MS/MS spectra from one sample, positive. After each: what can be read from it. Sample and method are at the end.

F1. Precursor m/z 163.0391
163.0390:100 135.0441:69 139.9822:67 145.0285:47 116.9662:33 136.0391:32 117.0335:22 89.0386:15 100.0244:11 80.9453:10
Losses from the precursor: H2O to 145.0285, CO to 135.0441, CH2O2 to 117.0335, C2H2O3 to 89.0386. Ion formula probably C9H7O3+. tR 0.6 min.

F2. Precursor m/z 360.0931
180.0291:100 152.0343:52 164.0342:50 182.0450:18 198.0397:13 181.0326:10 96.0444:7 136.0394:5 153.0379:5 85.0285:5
Losses from the precursor: C6H10O5 to 198.0397, C6H12O6 to 180.0291. Assigned ions: 180.0291 C8H6NO4+, 164.0342 C8H6NO3+, 152.0343 C7H6NO3+. Tentatively TRIBOA-glucoside, O=C1C(OC2OC(CO)C(O)C(O)C2O)Oc2cc(O)ccc2N1O or a related isomer (C14H17NO10, [M+H]+). Estimated probability 0.54. tR 0.8 min.
Candidates for C14H17NO10 [M+H]+, with the chance of each: TRIBOA-glucoside, O=C1C(OC2OC(CO)C(O)C(O)C2O)Oc2cc(O)ccc2N1O (54%) | not listed (46%)

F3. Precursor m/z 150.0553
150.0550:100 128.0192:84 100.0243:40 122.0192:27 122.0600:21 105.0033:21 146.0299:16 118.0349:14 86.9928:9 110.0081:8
Losses from the precursor: CO to 122.0600. Ion formula probably C8H8NO2+. A better scan would help confirm this. Much of the strong signal is not assigned to this ion. tR 0.6 min.

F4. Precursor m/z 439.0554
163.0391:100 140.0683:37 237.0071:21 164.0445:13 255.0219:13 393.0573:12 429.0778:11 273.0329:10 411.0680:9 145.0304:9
Reads as calcium adduct ion (CaC17H19O11+). A better scan would help confirm this. Estimated probability 0.70. tR 1.1 min.

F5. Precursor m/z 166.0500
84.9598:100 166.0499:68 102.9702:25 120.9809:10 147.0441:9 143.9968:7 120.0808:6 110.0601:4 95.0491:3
Reads as calcium adduct ion (CaC2H12N3O3+). Estimated probability 0.59. tR 1.0 min.

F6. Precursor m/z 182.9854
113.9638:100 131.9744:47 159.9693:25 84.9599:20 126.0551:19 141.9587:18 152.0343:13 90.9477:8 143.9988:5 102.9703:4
Reads as inorganic or metal-containing ion. Estimated probability 0.80. tR 0.9 min.

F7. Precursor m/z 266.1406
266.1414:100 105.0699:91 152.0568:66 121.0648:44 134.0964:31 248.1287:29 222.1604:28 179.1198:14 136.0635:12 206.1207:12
Losses from the precursor: C2H4O2 to 206.1207. By mass alone: 134.0964 C9H12N+, 105.0699 C8H9+. tR 0.8 min.

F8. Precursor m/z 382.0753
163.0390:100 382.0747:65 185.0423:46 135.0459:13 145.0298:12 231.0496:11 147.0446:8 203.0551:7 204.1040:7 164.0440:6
Likely formula C14H17NO10 ([M+Na]+, ion C14H17NNaO10+). This ion alone may not settle the call. Estimated probability 0.74. tR 1.0 min.

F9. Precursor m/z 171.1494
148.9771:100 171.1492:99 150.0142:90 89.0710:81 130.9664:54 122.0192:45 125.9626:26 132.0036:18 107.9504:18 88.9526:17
Ion formula probably C9H19N2O+. A better scan would help confirm this. Much of the strong signal is not assigned to this ion. tR 1.1 min.

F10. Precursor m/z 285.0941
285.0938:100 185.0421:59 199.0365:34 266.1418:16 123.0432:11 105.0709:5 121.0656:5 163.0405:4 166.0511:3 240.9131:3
Likely formula C11H18O7 ([M+Na]+, ion C11H18NaO7+). Estimated probability 0.86. tR 1.1 min.

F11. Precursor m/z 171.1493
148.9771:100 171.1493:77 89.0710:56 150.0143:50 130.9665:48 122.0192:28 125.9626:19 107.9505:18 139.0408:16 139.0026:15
Ion formula probably C9H19N2O+. This spectrum alone may not be enough to confirm it. Much of the strong signal is not assigned to this ion. tR 0.6 min.

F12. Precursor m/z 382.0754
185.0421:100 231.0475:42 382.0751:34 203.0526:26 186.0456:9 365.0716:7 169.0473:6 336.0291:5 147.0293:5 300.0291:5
Likely formula C14H17NO10 ([M+Na]+, ion C14H17NNaO10+). This ion alone may not settle the call. Estimated probability 0.85. tR 0.8 min.

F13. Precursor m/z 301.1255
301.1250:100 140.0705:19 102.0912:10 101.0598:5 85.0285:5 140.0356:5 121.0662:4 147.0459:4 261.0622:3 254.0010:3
By mass alone: 85.0285 C4H5O2+. tR 0.9 min.

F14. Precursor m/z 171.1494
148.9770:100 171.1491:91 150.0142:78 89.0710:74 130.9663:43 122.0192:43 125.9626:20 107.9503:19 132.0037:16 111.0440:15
Ion formula probably C9H19N2O+. A better scan would help confirm this. Much of the strong signal is not assigned to this ion. tR 1.0 min.

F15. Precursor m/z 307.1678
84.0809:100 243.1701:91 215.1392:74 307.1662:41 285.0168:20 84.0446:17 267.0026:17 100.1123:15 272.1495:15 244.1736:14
By mass alone: 100.1123 C6H14N+, 84.0809 C5H10N+, 84.0446 C4H6NO+. Possible markers: 84.0809 (lysine or pipecolate immonium), 84.0446 (glutamate or glutamine fragment). Candidate ion formulas, none certain: C13H27N2O4S+ 0.25. tR 1.0 min.

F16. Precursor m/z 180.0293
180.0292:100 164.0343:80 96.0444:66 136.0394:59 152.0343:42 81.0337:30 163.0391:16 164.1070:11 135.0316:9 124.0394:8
Losses from the precursor: CO to 152.0343, CO2 to 136.0394. Composition C8H6NO4+; not identified further. Estimated probability 0.98. tR 0.7 min.
Candidates, with the chance of each: 7-hydroxy-4H-1,4-benzoxazine-2,3-dione, O=c1[nH]c2ccc(O)cc2oc1=O as [M+H]+ (9%) | TRIBOA, O=C1C(O)Oc2cc(O)ccc2N1O as [M+H-H2O]+ (6%) | not listed (85%)

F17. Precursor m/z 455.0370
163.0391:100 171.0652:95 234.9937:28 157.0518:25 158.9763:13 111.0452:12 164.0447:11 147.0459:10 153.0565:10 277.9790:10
Reads as inorganic or metal-containing ion. A better scan would help confirm this. Estimated probability 0.52. tR 1.0 min.

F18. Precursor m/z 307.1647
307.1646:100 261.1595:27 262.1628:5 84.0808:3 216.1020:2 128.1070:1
Losses from the precursor: CH2O2 to 261.1595. Ion formula probably C16H23N2O4+. A better scan would help confirm this. Estimated probability 0.81. tR 0.7 min.

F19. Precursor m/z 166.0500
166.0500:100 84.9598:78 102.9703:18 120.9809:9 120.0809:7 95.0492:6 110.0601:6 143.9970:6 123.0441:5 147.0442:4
Reads as calcium adduct ion (CaC2H12N3O3+). Estimated probability 0.59. tR 0.9 min.

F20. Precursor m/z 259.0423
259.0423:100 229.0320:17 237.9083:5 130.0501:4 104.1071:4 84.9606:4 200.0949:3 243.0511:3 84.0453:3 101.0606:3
Losses from the precursor: CH2O to 229.0320. By mass alone: 101.0606 C5H9O2+. tR 0.7 min.

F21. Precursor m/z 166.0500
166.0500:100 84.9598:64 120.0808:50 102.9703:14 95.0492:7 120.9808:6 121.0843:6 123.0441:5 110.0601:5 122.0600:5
Ion formula probably C8H8NO3+. A better scan would help confirm this. Much of the strong signal is not assigned to this ion. tR 0.6 min.

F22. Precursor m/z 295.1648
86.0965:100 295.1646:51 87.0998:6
Tentatively Ile-Tyr, CCC(C)C(N)C(=O)NC(Cc1ccc(O)cc1)C(=O)O or a related isomer (C15H22N2O4, [M+H]+). Class: Carboxylic acids and derivatives. Estimated probability 0.53. tR 0.7 min.
Candidates for C15H22N2O4 [M+H]+, with the chance of each: H-Leu-Tyr-OH, CC(C)CC(N)C(=O)NC(Cc1ccc(O)cc1)C(=O)O (15%) | Ile-Tyr, CCC(C)C(N)C(=O)NC(Cc1ccc(O)cc1)C(=O)O (5%) | not listed (80%)

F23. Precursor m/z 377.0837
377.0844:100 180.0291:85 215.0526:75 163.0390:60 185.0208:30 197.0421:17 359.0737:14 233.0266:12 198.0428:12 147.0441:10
Losses from the precursor: H2O to 359.0737. Ion formula probably C16H18NaO9+. Estimated probability 0.83. tR 1.1 min.

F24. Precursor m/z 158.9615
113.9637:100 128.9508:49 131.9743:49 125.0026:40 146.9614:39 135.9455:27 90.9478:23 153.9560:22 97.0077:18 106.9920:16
Reads as inorganic or metal-containing ion. Estimated probability 0.80. tR 0.9 min.

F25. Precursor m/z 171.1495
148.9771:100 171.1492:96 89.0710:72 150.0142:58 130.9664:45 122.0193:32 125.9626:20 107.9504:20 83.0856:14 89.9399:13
Ion formula probably C9H19N2O+. This spectrum alone may not be enough to confirm it. Much of the strong signal is not assigned to this ion. tR 0.7 min.

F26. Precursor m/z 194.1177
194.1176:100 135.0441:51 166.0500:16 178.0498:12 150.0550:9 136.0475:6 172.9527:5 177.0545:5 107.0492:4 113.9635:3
Losses from the precursor: C3H9N to 135.0441. Assigned ions: 150.0550 C8H8NO2+, 135.0441 C8H7O2+, 107.0492 C7H7O+. Likely formula C11H15NO2 ([M+H]+, ion C11H16NO2+). Estimated probability 0.71. tR 1.0 min.

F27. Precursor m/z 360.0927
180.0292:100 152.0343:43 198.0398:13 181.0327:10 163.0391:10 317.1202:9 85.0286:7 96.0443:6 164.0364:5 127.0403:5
Losses from the precursor: C6H10O5 to 198.0398, C6H12O6 to 180.0292. Tentatively TRIBOA-glucoside, O=C1C(OC2OC(CO)C(O)C(O)C2O)Oc2cc(O)ccc2N1O or a related isomer (C14H17NO10, [M+H]+). Estimated probability 0.54. tR 1.0 min.
Candidates for C14H17NO10 [M+H]+, with the chance of each: TRIBOA-glucoside, O=C1C(OC2OC(CO)C(O)C(O)C2O)Oc2cc(O)ccc2N1O (54%) | not listed (46%)

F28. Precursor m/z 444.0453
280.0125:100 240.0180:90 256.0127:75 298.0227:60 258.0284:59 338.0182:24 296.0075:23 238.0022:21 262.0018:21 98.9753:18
Reads as metal adduct ion. Estimated probability 0.55. tR 0.9 min.

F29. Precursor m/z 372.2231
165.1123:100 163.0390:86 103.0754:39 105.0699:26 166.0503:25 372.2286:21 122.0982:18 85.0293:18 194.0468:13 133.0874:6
By mass alone: 105.0699 C8H9+, 85.0293 C4H5O2+. tR 0.7 min.

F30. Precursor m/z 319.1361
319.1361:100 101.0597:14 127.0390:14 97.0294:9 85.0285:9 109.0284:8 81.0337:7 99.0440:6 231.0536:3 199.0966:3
By mass alone: 85.0285 C4H5O2+, 81.0337 C5H5O+. tR 0.7 min.

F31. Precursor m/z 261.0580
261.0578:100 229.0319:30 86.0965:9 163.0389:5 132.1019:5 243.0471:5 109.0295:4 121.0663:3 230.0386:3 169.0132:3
Losses from the precursor: H2O to 243.0471, CH4O to 229.0319. tR 1.1 min.

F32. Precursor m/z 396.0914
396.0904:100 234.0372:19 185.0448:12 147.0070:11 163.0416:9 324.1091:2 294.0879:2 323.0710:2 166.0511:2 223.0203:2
Losses from the precursor: C6H10O5 to 234.0372. Likely formula C15H19NO10 ([M+Na]+, ion C15H19NNaO10+). A better scan would help confirm this. Estimated probability 0.76. tR 1.1 min.
Candidates for C15H19NO10 [M+Na]+, with the chance of each: DIMBOA + O-Hex, COc1ccc2c(c1)OC(OC1OC(CO)C(O)C(O)C1O)C(=O)N2O (35%) | COC(=O)CC(C=CC(=O)O)=C(C#N)OC1OC(CO)C(O)C(O)C1O (5%) | not listed (60%)

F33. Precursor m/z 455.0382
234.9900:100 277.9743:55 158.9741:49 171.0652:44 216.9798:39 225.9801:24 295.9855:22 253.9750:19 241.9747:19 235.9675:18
Reads as inorganic or metal-containing ion. Estimated probability 0.80. tR 0.8 min.

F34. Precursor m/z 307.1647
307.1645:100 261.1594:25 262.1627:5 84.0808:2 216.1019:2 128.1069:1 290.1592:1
Losses from the precursor: CH2O2 to 261.1594. Ion formula probably C16H23N2O4+. A better scan would help confirm this. Estimated probability 0.83. tR 0.8 min.

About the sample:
Source: Zea mays
Mass spectrometer: Q-Exactive
Preparation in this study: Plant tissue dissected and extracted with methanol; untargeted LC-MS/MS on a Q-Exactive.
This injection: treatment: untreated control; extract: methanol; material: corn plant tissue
Dataset: Corn-Bacillus Interaction V
